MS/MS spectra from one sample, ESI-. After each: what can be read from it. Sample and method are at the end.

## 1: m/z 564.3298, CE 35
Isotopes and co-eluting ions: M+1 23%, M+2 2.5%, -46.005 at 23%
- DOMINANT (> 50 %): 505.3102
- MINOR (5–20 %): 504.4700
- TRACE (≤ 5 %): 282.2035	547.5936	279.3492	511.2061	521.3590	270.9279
Ion formula probably C27H51NO9P-. A better scan would help confirm this. Much of the strong signal is not assigned to this ion. Retention time: 5021 s.

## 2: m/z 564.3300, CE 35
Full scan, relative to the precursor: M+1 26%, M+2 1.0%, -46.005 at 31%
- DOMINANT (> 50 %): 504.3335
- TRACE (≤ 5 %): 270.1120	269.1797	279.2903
Ion formula probably C27H51NO9P-. A better scan would help confirm this. Retention time: 5022 s.

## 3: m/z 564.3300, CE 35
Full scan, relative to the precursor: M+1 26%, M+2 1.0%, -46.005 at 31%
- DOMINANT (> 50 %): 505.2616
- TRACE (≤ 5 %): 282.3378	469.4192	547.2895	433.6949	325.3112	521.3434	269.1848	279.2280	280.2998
Ion formula probably C27H51NO9P-. A better scan would help confirm this. Retention time: 5023 s.

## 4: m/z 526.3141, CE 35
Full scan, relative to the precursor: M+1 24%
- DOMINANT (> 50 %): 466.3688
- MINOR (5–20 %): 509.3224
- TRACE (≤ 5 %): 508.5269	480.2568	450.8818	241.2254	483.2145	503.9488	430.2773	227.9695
Ion formula probably C24H49NO9P-. A better scan would help confirm this. Much of the strong signal is not assigned to this ion. Retention time: 5024 s.

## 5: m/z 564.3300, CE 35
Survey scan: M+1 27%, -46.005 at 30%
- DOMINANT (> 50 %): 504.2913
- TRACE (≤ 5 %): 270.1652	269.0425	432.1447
Ion formula probably C27H51NO9P-. A better scan would help confirm this. Much of the strong signal is not assigned to this ion. Retention time: 5025 s.

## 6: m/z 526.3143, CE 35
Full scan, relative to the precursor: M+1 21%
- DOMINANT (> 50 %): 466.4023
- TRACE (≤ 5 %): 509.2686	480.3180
Ion formula probably C24H49NO9P-. Much of the strong signal is not assigned to this ion. Retention time: 5026 s.

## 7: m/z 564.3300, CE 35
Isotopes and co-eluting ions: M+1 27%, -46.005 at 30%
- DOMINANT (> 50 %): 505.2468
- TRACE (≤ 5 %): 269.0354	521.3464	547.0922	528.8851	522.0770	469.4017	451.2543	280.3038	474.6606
Ion formula probably C27H51NO9P-. A better scan would help confirm this. Retention time: 5026 s.

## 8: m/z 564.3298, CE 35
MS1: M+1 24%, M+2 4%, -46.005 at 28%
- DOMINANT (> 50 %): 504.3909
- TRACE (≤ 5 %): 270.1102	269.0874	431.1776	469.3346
Ion formula probably C27H51NO9P-. A better scan would help confirm this. Much of the strong signal is not assigned to this ion. Retention time: 5028 s.

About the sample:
Listed for the study as a whole: Petroselinum crispum, blank sample
Mass spectrometer: LTQ-FT (Thermo Fisher Scientific)
Run details: organism: Petroselinum crispum; cultivar: Paramount; tissue: root; treatment: cultivation shelf grown
Title: LC-MS analysis of parsley
Repository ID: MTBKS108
